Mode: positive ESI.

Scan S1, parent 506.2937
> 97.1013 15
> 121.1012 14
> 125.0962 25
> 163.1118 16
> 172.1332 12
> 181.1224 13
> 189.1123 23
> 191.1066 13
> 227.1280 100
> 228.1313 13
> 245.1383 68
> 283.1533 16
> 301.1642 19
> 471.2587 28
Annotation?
Best ion formula, uncertain: C24H44NO10+. Confidence 0.88. Eluted at 186 s.
Peak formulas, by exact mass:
  97.1013: C7H13+
  121.1012: C9H13+
  125.0962: C8H13O+
  163.1118: C11H15O+
  172.1332: C9H18NO2+
  181.1224: C11H17O2+
  189.1123: C9H17O4+
  191.1066: C12H15O2+
  227.1280: C12H19O4+
  245.1383: C12H21O5+
  283.1533: C15H23O5+
  301.1642: C15H25O6+
  471.2587: C24H39O9+ (loss of H2O + NH3)

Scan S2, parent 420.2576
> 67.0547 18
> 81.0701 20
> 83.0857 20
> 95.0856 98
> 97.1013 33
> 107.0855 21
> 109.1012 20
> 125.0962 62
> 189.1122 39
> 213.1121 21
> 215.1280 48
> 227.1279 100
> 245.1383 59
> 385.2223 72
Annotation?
Best ion formula, uncertain: C20H38NO8+. Eluted at 187 s.
Peak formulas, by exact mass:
  67.0547: C5H7+
  81.0701: C6H9+
  83.0857: C6H11+
  95.0856: C7H11+
  97.1013: C7H13+
  107.0855: C8H11+
  109.1012: C8H13+
  125.0962: C8H13O+
  189.1122: C9H17O4+
  213.1121: C11H17O4+
  215.1280: C11H19O4+
  227.1279: C12H19O4+
  245.1383: C12H21O5+
  385.2223: C20H33O7+ (loss of H2O + NH3)

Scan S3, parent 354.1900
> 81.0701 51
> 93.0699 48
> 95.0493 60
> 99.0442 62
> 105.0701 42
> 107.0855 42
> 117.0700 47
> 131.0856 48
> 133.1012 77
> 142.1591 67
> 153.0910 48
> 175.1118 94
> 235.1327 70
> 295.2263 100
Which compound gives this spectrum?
Best ion formula, uncertain: C18H28NO6+. A better scan would help confirm this. Confidence 0.89. Eluted at 187 s.
Peak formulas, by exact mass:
  81.0701: C6H9+
  93.0699: C7H9+
  95.0493: C6H7O+
  99.0442: C5H7O2+
  105.0701: C8H9+
  107.0855: C8H11+
  117.0700: C9H9+
  131.0856: C10H11+
  133.1012: C10H13+
  153.0910: C9H13O2+
  175.1118: C12H15O+
  235.1327: C14H19O3+

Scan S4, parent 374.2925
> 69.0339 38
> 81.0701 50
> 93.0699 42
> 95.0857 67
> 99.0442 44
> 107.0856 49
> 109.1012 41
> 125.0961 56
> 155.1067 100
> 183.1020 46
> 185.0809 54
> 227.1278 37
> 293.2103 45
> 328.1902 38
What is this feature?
Best ion formula, uncertain: C20H40NO5+. Confidence 0.56. Eluted at 188 s.
Peak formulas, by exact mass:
  69.0339: C4H5O+
  81.0701: C6H9+
  93.0699: C7H9+
  95.0857: C7H11+
  99.0442: C5H7O2+
  107.0856: C8H11+
  109.1012: C8H13+
  125.0961: C8H13O+
  155.1067: C9H15O2+
  183.1020: C10H15O3+
  185.0809: C9H13O4+
  293.2103: C18H29O3+ (loss of C2H11NO2)

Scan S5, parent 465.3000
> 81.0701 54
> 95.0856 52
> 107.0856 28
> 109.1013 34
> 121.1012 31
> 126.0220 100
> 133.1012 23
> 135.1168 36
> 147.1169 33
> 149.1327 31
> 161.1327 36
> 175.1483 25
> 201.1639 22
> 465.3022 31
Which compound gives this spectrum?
Ion C27H45O4S+, likely [M+H-2H2O]+ of C27H48O6S; structure open. Confidence 0.84. Eluted at 189 s.
Peak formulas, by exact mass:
  81.0701: C6H9+
  95.0856: C7H11+
  107.0856: C8H11+
  109.1013: C8H13+
  121.1012: C9H13+
  133.1012: C10H13+
  135.1168: C10H15+
  147.1169: C11H15+
  149.1327: C11H17+
  161.1327: C12H17+
  175.1483: C13H19+
  201.1639: C15H21+
  465.3022: precursor
Ranked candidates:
  CC(CCCC(C)C1CCC2C3C(O)CC4CC(O)CCC4(C)C3CCC12C)COS(=O)(=O)O as [M+H-2H2O]+ (in silico) 0.10
  CC(C)=CCCC(C)C1CCC2C3CC=C4CC(OS(=O)(=O)O)CCC4(C)C3CCC12C as [M+H]+ 0.07
  CC(C)C(CCC(C)C1CCC2C3C(O)CC4CC(O)CCC4(C)C3CCC12C)OS(=O)(=O)O as [M+H-2H2O]+ 0.05
  not listed 0.78

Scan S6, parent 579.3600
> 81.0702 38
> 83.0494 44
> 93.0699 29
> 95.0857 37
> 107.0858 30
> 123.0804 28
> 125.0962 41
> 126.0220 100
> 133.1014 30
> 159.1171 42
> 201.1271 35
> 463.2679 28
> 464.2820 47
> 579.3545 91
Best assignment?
Fragments with one fitting formula: 159.1171 C12H15+, 133.1014 C10H13+, 107.0858 C8H11+, 95.0857 C7H11+, 93.0699 C7H9+, 81.0702 C6H9+. Eluted at 189 s.

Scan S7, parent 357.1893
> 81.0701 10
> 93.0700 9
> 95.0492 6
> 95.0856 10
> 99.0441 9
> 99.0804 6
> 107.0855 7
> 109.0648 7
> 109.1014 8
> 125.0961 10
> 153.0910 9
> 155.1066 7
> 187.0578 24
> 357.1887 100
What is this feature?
Ion C16H30NaO7+, likely [M+Na]+ of C16H30O7; structure open. Confidence 0.84. Eluted at 190 s.
Peak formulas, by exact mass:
  81.0701: C6H9+
  93.0700: C7H9+
  95.0492: C6H7O+
  95.0856: C7H11+
  99.0441: C5H7O2+
  99.0804: C6H11O+
  107.0855: C8H11+
  109.0648: C7H9O+
  109.1014: C8H13+
  125.0961: C8H13O+
  153.0910: C9H13O2+
  155.1066: C9H15O2+
  187.0578: C6H12NaO5+
  357.1887: precursor

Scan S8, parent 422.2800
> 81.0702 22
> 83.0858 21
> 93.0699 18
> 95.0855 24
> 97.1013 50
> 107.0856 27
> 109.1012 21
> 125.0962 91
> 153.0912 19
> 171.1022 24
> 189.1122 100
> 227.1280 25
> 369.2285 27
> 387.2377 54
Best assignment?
Fragments with one fitting formula: 171.1022 C9H15O3+, 109.1012 C8H13+, 107.0856 C8H11+, 97.1013 C7H13+, 95.0855 C7H11+, 93.0699 C7H9+, 83.0858 C6H11+, 81.0702 C6H9+. Eluted at 190 s.

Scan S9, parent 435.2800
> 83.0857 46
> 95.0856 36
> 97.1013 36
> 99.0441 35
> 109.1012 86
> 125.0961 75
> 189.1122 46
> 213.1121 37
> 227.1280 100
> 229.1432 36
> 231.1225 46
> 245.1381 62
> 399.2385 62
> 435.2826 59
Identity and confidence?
Fragments with one fitting formula: 109.1012 C8H13+, 97.1013 C7H13+, 95.0856 C7H11+, 83.0857 C6H11+. Eluted at 191 s.

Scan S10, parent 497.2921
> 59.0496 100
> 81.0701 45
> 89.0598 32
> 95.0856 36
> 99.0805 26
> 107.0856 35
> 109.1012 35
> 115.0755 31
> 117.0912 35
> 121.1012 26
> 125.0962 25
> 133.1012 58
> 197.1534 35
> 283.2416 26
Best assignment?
Fragments with one fitting formula: 133.1012 C10H13+, 121.1012 C9H13+, 109.1012 C8H13+, 107.0856 C8H11+, 95.0856 C7H11+, 89.0598 C4H9O2+, 81.0701 C6H9+, 59.0496 C3H7O+. Candidate ion formulas, none certain: C27H45O6S+ (score 0.13, explains 96%); C30H41O6+ (score 0.12, explains 96%). Eluted at 191 s.

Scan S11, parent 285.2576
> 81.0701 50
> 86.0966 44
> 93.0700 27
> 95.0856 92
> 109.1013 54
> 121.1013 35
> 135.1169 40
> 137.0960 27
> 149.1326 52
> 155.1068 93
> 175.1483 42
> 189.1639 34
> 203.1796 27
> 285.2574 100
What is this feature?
Fragments with one fitting formula: 149.1326 C11H17+, 135.1169 C10H15+, 121.1013 C9H13+, 109.1013 C8H13+, 95.0856 C7H11+, 93.0700 C7H9+, 81.0701 C6H9+. Eluted at 192 s.

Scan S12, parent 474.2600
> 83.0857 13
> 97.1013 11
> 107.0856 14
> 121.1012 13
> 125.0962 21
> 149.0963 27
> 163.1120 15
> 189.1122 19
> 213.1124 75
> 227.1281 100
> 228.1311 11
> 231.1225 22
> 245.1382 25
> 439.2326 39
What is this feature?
Fragments with one fitting formula: 121.1012 C9H13+, 107.0856 C8H11+, 97.1013 C7H13+, 83.0857 C6H11+. Eluted at 192 s.

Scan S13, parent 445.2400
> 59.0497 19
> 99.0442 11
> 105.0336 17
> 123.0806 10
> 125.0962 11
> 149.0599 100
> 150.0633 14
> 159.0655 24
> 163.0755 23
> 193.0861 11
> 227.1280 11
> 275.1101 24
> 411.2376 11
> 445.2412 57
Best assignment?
Best ion formula, uncertain: C22H37O9+. A better scan would help confirm this. Confidence 0.81. Eluted at 192 s.
Peak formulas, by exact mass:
  59.0497: C3H7O+
  99.0442: C5H7O2+
  105.0336: C7H5O+
  123.0806: C8H11O+
  125.0962: C8H13O+
  149.0599: C9H9O2+
  159.0655: C7H11O4+
  163.0755: C10H11O2+
  193.0861: C11H13O3+
  227.1280: C12H19O4+
  445.2412: precursor

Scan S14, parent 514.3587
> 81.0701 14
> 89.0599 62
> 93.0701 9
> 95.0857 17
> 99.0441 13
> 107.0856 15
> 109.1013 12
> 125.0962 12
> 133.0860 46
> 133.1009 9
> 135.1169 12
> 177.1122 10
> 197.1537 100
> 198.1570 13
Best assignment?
Ion C24H52NO10+, likely [M+NH4]+ of C24H48O10; structure open. Confidence 0.88. Eluted at 193 s.
Peak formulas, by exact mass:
  81.0701: C6H9+
  89.0599: C4H9O2+
  93.0701: C7H9+
  95.0857: C7H11+
  99.0441: C5H7O2+
  107.0856: C8H11+
  109.1013: C8H13+
  125.0962: C8H13O+
  133.0860: C6H13O3+
  133.1009: C10H13+
  135.1169: C10H15+
  177.1122: C8H17O4+
  197.1537: C12H21O2+

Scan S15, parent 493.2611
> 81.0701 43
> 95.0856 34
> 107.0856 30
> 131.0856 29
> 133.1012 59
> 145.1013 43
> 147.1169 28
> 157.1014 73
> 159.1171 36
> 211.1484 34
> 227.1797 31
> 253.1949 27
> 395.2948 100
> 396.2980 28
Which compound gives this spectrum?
Best ion formula, uncertain: C27H41O6S+. This ion alone may not settle the call. Confidence 0.72. Eluted at 193 s.
Peak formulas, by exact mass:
  81.0701: C6H9+
  95.0856: C7H11+
  107.0856: C8H11+
  131.0856: C10H11+
  133.1012: C10H13+
  145.1013: C11H13+
  147.1169: C11H15+
  157.1014: C12H13+
  159.1171: C12H15+
  211.1484: C16H19+
  227.1797: C17H23+
  253.1949: C19H25+
  395.2948: C27H39O2+ (loss of H2O4S)

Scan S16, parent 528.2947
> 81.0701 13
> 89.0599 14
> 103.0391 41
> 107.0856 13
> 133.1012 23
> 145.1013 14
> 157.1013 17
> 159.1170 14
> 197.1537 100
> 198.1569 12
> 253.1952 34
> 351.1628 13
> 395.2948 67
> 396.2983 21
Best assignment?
Fragments with one fitting formula: 159.1170 C12H15+, 157.1013 C12H13+, 145.1013 C11H13+, 133.1012 C10H13+, 107.0856 C8H11+, 103.0391 C4H7O3+, 89.0599 C4H9O2+, 81.0701 C6H9+. Eluted at 193 s.

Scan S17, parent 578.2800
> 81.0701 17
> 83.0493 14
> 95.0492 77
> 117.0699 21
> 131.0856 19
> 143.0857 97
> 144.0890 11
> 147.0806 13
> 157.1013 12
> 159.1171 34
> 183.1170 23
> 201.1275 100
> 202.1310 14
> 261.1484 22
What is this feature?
Ion C26H44NO13+, likely [M+NH4]+ of C26H40O13; structure open. Confidence 0.88. Eluted at 193 s.
Peak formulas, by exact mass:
  81.0701: C6H9+
  83.0493: C5H7O+
  95.0492: C6H7O+
  117.0699: C9H9+
  131.0856: C10H11+
  143.0857: C11H11+
  147.0806: C10H11O+
  157.1013: C12H13+
  159.1171: C12H15+
  183.1170: C14H15+
  201.1275: C14H17O+
  261.1484: C16H21O3+

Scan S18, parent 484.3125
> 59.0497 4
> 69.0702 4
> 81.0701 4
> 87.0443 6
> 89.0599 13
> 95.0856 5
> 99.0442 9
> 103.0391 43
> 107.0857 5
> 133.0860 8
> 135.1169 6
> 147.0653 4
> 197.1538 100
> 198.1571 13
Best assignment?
Ion C22H46NO10+, likely [M+NH4]+ of C22H42O10; structure open. A better scan would help confirm this. Confidence 0.76. Eluted at 194 s.
Peak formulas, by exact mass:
  59.0497: C3H7O+
  69.0702: C5H9+
  81.0701: C6H9+
  87.0443: C4H7O2+
  89.0599: C4H9O2+
  95.0856: C7H11+
  99.0442: C5H7O2+
  103.0391: C4H7O3+
  107.0857: C8H11+
  133.0860: C6H13O3+
  135.1169: C10H15+
  147.0653: C6H11O4+
  197.1538: C12H21O2+

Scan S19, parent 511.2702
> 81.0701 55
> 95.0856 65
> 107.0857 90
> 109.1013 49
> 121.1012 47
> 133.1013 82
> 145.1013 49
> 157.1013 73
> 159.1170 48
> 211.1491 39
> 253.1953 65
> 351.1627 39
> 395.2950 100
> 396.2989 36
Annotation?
Ion C27H43O7S+, likely [M+H]+ of C27H42O7S; structure open. Class: Steroids and steroid derivatives. Confidence 0.72. Eluted at 194 s.
Peak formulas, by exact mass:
  81.0701: C6H9+
  95.0856: C7H11+
  107.0857: C8H11+
  109.1013: C8H13+
  121.1012: C9H13+
  133.1013: C10H13+
  145.1013: C11H13+
  157.1013: C12H13+
  159.1170: C12H15+
  211.1491: C16H19+
  253.1953: C19H25+
  351.1627: C19H27O4S+

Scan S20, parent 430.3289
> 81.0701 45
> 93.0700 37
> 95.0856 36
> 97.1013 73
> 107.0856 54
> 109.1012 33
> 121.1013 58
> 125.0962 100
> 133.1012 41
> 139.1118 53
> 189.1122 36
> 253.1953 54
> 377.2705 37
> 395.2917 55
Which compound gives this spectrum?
Losses from the precursor: H2O + NH3 to 395.2917. Fragments with one fitting formula: 133.1012 C10H13+, 121.1013 C9H13+, 109.1012 C8H13+, 107.0856 C8H11+, 97.1013 C7H13+, 95.0856 C7H11+, 93.0700 C7H9+, 81.0701 C6H9+. Candidate ion formulas, none certain: C22H44N3O5+ (score 0.11, explains 95%). Eluted at 194 s.

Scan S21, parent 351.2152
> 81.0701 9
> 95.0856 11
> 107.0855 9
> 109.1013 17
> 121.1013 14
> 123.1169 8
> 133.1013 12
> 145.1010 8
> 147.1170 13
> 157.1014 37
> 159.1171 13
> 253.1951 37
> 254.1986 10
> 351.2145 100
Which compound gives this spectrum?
Best ion formula, uncertain: C20H31O5+. A better scan would help confirm this. Confidence 0.83. Eluted at 195 s.
Peak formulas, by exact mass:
  81.0701: C6H9+
  95.0856: C7H11+
  107.0855: C8H11+
  109.1013: C8H13+
  121.1013: C9H13+
  123.1169: C9H15+
  133.1013: C10H13+
  145.1010: C11H13+
  147.1170: C11H15+
  157.1014: C12H13+
  159.1171: C12H15+
  253.1951: C19H25+ (loss of CH6O5)
  351.2145: precursor

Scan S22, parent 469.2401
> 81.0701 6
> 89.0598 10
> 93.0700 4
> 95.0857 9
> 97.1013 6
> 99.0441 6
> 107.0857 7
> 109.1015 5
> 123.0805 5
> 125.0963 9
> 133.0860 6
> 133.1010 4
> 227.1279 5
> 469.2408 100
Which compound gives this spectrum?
Best ion formula, uncertain: C22H38NaO9+. Confidence 0.65. Eluted at 195 s.
Peak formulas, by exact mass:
  81.0701: C6H9+
  89.0598: C4H9O2+
  93.0700: C7H9+
  95.0857: C7H11+
  97.1013: C7H13+
  99.0441: C5H7O2+
  107.0857: C8H11+
  109.1015: C8H13+
  123.0805: C8H11O+
  125.0963: C8H13O+
  133.0860: C6H13O3+
  133.1010: C10H13+
  227.1279: C12H19O4+
  469.2408: precursor

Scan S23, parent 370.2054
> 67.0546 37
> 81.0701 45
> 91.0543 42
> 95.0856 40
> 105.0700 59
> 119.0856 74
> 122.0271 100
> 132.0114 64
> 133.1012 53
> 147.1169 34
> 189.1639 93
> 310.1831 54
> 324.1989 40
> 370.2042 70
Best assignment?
Ion C19H32NO4S+, likely [M+H]+ of C19H31NO4S; structure open. Confidence 0.90. Eluted at 195 s.
Peak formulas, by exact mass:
  67.0546: C5H7+
  81.0701: C6H9+
  91.0543: C7H7+
  95.0856: C7H11+
  105.0700: C8H9+
  119.0856: C9H11+
  122.0271: C3H8NO2S+
  132.0114: C4H6NO2S+
  133.1012: C10H13+
  147.1169: C11H15+
  189.1639: C14H21+
  310.1831: C17H28NO2S+ (loss of C2H4O2)
  324.1989: C18H30NO2S+ (loss of CH2O2)
  370.2042: precursor
Ranked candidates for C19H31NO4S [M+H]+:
  CCCCCCCC=CC=CC=CC(CC(=O)O)SCC(N)C(=O)O (in silico) 0.14
  not listed 0.86

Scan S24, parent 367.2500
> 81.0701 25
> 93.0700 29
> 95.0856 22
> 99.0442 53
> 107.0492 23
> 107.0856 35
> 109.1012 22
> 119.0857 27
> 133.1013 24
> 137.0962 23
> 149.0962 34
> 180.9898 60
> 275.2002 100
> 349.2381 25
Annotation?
A weak lead: MG 18:4;O, C21H34O5, [M+H]+. Confidence 0.68. Eluted at 195 s.
Peak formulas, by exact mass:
  81.0701: C6H9+
  93.0700: C7H9+
  95.0856: C7H11+
  99.0442: C5H7O2+
  107.0492: C7H7O+
  107.0856: C8H11+
  109.1012: C8H13+
  119.0857: C9H11+
  133.1013: C10H13+
  137.0962: C9H13O+
  149.0962: C10H13O+
  275.2002: C18H27O2+ (loss of C3H8O3)
  349.2381: C21H33O4+ (loss of H2O)

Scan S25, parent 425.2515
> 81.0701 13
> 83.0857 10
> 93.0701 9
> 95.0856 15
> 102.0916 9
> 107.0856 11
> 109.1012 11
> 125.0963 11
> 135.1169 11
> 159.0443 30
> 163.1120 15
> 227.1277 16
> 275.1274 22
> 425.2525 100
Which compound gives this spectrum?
Best ion formula, uncertain: C23H37O7+. A better scan would help confirm this. Confidence 0.71. Eluted at 196 s.
Peak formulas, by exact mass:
  81.0701: C6H9+
  83.0857: C6H11+
  93.0701: C7H9+
  95.0856: C7H11+
  107.0856: C8H11+
  109.1012: C8H13+
  125.0963: C8H13O+
  135.1169: C10H15+
  159.0443: C10H7O2+
  163.1120: C11H15O+
  227.1277: C12H19O4+
  425.2525: precursor

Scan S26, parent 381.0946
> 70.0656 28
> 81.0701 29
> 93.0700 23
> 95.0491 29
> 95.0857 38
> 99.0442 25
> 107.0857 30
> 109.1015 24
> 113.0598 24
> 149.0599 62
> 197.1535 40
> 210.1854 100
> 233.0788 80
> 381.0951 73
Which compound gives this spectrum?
Fragments with one fitting formula: 109.1015 C8H13+, 107.0857 C8H11+, 95.0857 C7H11+, 93.0700 C7H9+, 81.0701 C6H9+, 70.0656 C4H8N+. Eluted at 196 s.

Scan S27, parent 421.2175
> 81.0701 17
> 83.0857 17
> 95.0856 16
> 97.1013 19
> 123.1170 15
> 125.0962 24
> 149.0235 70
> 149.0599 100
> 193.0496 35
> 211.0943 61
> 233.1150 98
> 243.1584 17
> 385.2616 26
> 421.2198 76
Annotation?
Fragments with one fitting formula: 123.1170 C9H15+, 97.1013 C7H13+, 95.0856 C7H11+, 83.0857 C6H11+, 81.0701 C6H9+. Eluted at 197 s.

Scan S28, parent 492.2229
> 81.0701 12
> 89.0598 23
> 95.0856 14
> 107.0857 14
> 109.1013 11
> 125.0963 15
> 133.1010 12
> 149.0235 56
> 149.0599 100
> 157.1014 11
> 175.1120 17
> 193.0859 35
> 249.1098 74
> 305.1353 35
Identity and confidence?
Ion C25H34NO9+, likely [M+NH4]+ of C25H30O9; structure open. A better scan would help confirm this. Confidence 0.76. Eluted at 198 s.
Peak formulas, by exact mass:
  81.0701: C6H9+
  89.0598: C4H9O2+
  95.0856: C7H11+
  107.0857: C8H11+
  109.1013: C8H13+
  125.0963: C8H13O+
  133.1010: C10H13+
  149.0235: C8H5O3+
  149.0599: C9H9O2+
  157.1014: C12H13+
  175.1120: C12H15O+
  193.0859: C11H13O3+

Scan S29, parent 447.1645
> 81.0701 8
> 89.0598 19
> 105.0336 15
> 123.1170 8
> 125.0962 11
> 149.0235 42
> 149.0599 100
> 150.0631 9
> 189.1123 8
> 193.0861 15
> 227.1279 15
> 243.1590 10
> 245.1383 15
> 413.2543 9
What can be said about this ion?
Best ion formula, uncertain: C23H27O9+. Confidence 0.60. Eluted at 198 s.
Peak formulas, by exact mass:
  81.0701: C6H9+
  89.0598: C4H9O2+
  105.0336: C7H5O+
  123.1170: C9H15+
  125.0962: C8H13O+
  149.0235: C8H5O3+
  149.0599: C9H9O2+
  189.1123: C9H17O4+
  193.0861: C11H13O3+
  227.1279: C12H19O4+
  245.1383: C12H21O5+

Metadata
Species: Homo sapiens
Instrument: Q Exactive
Sample: material: feces; method: C18 reverse phase, positive ESI, Q Exactive; extract: ethanol-water (9:1)
Tags: SEED, untargeted metabolomics, fecal
